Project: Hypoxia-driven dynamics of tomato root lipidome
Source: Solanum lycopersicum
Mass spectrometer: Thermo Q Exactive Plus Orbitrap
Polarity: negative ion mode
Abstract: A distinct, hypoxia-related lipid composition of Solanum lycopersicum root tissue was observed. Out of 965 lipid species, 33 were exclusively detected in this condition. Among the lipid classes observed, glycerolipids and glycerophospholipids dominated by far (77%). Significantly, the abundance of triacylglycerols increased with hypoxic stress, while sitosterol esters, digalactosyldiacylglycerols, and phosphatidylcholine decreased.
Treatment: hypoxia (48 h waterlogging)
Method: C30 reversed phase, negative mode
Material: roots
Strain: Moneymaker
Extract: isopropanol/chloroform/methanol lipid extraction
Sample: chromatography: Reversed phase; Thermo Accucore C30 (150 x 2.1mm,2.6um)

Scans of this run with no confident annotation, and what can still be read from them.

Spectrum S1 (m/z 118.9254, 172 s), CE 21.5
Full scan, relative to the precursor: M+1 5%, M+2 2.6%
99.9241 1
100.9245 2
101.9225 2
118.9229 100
Likely inorganic or metal-containing ion.

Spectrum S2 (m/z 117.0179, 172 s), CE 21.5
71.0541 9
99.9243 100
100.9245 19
Likely inorganic or metal-containing ion. This scan alone may not settle the call. The spectrum may be mixed.

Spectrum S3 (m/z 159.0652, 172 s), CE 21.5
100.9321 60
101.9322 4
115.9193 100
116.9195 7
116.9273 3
Likely inorganic or metal-containing ion. The spectrum may be mixed.

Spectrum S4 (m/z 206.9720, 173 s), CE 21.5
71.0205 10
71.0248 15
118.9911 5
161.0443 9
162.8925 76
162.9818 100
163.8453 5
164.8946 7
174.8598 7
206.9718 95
Likely inorganic or metal-containing ion.

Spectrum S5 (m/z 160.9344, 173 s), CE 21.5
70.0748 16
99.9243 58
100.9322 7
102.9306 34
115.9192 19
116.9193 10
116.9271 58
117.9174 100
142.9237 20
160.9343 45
Likely inorganic or metal-containing ion. The spectrum may be mixed.

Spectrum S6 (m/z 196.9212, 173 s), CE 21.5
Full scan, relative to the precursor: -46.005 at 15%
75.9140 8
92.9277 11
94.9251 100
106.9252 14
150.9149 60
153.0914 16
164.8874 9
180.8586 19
Likely inorganic or metal-containing ion.

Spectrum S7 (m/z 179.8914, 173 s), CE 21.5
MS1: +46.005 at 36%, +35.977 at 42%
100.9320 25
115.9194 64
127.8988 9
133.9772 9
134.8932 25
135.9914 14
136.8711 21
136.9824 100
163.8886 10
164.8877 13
Likely inorganic or metal-containing ion.

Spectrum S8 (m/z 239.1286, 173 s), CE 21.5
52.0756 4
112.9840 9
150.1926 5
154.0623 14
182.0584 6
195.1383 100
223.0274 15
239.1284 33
Likely formula C13H20O4 ([M-H]-, ion C13H19O4-). This scan alone may not settle the call.
Ranked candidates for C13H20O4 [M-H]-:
  6% CC(C)CC(=O)C1=C(O)C(CC(C)C)OC1=O
  5% CC(C)(C)C(=O)C1(O)OC(=O)C=C1C(C)(C)C (in silico)
  89% not listed
Peak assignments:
  195.1383 C12H19O2- loss of CO2
  239.1284 C13H19O4- (precursor)

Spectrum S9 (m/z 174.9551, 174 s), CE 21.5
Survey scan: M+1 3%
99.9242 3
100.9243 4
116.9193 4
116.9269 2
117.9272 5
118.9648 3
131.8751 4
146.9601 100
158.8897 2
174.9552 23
Likely inorganic or metal-containing ion.

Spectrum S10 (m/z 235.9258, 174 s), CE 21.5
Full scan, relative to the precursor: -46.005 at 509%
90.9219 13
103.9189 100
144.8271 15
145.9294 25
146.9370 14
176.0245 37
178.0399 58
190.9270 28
Likely inorganic or metal-containing ion.

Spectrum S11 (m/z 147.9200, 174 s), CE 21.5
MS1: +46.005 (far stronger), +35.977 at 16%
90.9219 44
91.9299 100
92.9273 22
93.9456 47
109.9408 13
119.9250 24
Likely inorganic or metal-containing ion.

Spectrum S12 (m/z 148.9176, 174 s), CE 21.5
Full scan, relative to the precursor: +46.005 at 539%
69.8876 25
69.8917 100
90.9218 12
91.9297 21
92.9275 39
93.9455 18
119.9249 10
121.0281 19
Likely inorganic or metal-containing ion. This scan alone may not settle the call.

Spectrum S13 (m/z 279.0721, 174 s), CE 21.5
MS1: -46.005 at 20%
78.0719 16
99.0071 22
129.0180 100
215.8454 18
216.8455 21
Best ion formula, uncertain: C10H15O9-. This scan alone may not settle the call.

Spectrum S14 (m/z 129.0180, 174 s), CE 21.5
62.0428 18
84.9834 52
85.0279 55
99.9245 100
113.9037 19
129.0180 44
Likely inorganic or metal-containing ion. The spectrum may be mixed.

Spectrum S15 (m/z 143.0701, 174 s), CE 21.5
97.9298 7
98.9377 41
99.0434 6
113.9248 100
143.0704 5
Likely inorganic or metal-containing ion. The spectrum may be mixed.
